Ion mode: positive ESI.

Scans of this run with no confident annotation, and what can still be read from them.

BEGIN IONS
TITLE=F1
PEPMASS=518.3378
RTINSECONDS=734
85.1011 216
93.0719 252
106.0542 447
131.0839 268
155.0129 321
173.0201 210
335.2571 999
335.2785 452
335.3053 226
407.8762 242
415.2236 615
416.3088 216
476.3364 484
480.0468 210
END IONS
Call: Low-mass fragments fit 85.1011 C6H13+. Formula: undetermined. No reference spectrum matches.

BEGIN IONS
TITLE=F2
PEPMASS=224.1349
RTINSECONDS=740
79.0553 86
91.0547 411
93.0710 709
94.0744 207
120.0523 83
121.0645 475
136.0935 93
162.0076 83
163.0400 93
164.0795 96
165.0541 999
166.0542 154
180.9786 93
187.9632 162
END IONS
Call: Formula: undetermined. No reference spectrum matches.

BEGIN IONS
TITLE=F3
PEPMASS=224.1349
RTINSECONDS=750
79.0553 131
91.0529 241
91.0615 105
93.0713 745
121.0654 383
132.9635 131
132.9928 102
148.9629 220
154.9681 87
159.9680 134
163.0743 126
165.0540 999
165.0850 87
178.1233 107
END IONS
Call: Formula: undetermined. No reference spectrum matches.

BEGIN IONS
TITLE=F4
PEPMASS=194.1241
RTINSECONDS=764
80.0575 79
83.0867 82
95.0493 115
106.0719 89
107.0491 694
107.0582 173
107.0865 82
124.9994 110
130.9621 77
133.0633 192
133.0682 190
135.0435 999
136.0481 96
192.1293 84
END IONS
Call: Formula: undetermined. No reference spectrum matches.

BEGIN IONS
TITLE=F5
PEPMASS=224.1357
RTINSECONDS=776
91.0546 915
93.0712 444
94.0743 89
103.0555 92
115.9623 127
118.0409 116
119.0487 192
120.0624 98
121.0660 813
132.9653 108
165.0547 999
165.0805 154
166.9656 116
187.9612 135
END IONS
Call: Formula: undetermined. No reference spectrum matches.

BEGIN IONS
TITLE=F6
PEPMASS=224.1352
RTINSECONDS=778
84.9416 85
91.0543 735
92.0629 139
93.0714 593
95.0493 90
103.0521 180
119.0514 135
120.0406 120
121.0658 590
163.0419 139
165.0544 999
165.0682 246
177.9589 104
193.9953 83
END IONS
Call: Formula: undetermined. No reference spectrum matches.

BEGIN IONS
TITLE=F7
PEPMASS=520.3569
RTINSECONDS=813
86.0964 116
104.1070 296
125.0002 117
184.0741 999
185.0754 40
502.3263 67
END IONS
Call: Low-mass fragments fit 104.1070 C5H14NO+, 86.0964 C5H12N+. Formula: undetermined. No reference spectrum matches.

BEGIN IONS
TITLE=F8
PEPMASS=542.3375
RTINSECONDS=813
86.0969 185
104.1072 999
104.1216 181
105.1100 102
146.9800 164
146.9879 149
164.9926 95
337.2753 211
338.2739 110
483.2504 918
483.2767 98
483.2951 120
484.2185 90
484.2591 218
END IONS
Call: Low-mass fragments fit 104.1072 C5H14NO+, 86.0969 C5H12N+. Formula: undetermined. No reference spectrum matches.

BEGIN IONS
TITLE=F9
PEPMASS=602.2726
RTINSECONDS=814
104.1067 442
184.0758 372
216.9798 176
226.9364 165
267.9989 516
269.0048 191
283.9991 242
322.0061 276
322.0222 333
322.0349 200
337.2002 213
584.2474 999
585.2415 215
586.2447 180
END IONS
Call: Precursor loses NH3 to 585.2415. Low-mass fragments fit 104.1067 C5H14NO+. Formula: undetermined. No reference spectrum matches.

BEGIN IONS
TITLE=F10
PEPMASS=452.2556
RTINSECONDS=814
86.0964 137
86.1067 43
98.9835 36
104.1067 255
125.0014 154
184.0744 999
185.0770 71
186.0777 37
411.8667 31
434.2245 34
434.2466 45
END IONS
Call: Low-mass fragments fit 104.1067 C5H14NO+, 86.0964 C5H12N+. Formula: undetermined. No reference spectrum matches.

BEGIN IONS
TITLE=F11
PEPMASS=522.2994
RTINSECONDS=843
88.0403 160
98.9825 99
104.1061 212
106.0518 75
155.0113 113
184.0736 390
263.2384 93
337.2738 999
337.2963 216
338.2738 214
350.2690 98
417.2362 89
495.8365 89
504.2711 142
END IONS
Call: Low-mass fragments fit 104.1061 C5H14NO+, 88.0403 C3H6NO2+. Candidate ion formulas, none certain: C23H45N3O8P+, score 0.13. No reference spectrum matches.

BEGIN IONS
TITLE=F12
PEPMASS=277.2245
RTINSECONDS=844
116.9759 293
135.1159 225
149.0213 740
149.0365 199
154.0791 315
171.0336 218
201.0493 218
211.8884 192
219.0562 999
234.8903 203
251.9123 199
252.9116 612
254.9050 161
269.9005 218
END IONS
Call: Formula: undetermined. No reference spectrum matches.

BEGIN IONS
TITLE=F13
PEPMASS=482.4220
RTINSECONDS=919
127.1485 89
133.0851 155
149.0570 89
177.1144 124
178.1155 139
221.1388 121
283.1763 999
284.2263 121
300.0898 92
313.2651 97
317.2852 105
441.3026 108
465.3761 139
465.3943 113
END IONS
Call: Precursor loses NH3 to 465.3943. Low-mass fragments fit 127.1485 C9H19+. Formula: undetermined. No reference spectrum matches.

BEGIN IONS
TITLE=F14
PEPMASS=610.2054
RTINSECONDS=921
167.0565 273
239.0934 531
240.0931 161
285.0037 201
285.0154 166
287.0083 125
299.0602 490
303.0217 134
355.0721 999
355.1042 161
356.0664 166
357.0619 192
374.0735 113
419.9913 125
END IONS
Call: Reads as siloxane background ion. Estimated probability 0.95.

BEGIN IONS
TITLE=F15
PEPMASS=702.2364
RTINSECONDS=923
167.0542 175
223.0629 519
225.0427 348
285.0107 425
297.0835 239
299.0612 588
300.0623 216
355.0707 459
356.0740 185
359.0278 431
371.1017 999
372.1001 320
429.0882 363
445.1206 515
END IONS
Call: Reads as siloxane background ion. Estimated probability 0.95.

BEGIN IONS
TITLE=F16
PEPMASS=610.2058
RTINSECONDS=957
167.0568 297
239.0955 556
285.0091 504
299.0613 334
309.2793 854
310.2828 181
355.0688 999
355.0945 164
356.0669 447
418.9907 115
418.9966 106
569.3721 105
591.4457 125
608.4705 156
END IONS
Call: Reads as siloxane background ion. Estimated probability 0.95.

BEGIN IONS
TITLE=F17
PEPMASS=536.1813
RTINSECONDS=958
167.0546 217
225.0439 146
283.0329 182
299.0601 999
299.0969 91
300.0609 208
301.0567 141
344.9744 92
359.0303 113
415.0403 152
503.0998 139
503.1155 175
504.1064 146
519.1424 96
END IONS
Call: Reads as siloxane background ion. Estimated probability 0.95.

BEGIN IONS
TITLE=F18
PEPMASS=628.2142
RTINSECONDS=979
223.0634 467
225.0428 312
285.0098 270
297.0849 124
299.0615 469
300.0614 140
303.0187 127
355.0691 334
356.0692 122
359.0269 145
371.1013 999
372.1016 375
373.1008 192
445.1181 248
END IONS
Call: Reads as siloxane background ion. Estimated probability 0.95.

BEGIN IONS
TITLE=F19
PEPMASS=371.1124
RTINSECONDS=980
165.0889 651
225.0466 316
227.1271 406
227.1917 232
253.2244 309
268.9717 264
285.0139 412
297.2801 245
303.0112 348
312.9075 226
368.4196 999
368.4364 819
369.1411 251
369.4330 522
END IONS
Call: Formula: undetermined. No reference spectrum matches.

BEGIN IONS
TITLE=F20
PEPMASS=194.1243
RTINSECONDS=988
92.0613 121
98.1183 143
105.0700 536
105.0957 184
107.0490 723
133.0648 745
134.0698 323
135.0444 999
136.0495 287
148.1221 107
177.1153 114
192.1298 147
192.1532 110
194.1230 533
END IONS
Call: Formula: undetermined. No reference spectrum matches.

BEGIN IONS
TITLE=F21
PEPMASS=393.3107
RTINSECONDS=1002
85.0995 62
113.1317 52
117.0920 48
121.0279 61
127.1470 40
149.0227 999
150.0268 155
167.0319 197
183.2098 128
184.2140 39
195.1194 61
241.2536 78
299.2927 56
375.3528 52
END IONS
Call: Low-mass fragments fit 113.1317 C8H17+, 85.0995 C6H13+. Formula: undetermined. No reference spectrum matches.

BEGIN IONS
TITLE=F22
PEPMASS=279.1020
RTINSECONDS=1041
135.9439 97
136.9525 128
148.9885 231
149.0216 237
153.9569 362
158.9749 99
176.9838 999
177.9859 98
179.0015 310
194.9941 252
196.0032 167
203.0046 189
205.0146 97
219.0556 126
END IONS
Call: Reads as metal adduct ion. Estimated probability 0.58.

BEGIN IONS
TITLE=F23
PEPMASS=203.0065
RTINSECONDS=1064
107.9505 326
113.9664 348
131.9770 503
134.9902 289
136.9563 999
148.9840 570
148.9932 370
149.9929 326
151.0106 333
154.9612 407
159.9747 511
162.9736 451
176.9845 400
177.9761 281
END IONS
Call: Candidate ion formulas, none certain: C7H8ClN2OS+, score 0.14. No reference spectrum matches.

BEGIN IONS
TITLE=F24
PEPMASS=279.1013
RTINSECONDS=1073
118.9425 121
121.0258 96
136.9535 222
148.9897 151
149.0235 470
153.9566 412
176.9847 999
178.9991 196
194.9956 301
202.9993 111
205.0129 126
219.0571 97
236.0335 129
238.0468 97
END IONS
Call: Reads as metal adduct ion. Estimated probability 0.58.

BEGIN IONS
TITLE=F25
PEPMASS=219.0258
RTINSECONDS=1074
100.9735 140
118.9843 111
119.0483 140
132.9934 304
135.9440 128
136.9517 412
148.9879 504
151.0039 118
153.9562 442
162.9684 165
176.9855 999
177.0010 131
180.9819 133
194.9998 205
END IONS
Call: Reads as inorganic or metal-containing ion. Estimated probability 0.80.

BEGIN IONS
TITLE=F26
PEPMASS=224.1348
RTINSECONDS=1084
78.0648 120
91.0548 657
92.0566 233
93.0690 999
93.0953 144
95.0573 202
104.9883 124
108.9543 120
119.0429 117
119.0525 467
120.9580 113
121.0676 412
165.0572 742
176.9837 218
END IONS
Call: Candidate ion formulas, none certain: C9H22NO3S+, score 0.15. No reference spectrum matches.

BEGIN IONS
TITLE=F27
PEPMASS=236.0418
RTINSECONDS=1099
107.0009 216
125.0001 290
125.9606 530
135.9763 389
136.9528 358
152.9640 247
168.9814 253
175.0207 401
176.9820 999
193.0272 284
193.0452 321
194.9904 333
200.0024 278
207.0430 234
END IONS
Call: Formula: undetermined. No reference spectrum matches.

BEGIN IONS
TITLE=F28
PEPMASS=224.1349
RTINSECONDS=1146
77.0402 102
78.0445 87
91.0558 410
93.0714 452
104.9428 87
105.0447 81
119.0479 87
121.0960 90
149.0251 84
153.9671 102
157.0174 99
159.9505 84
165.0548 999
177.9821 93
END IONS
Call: Low-mass fragments fit 121.0960 C4H13N2O2+. Formula: undetermined. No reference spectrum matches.

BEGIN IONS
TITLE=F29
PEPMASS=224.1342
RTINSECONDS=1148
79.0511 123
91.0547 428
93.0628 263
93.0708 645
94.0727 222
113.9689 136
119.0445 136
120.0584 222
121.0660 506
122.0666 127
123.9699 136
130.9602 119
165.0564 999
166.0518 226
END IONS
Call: Candidate ion formulas, none certain: C9H22NO3S+, score 0.18. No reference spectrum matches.
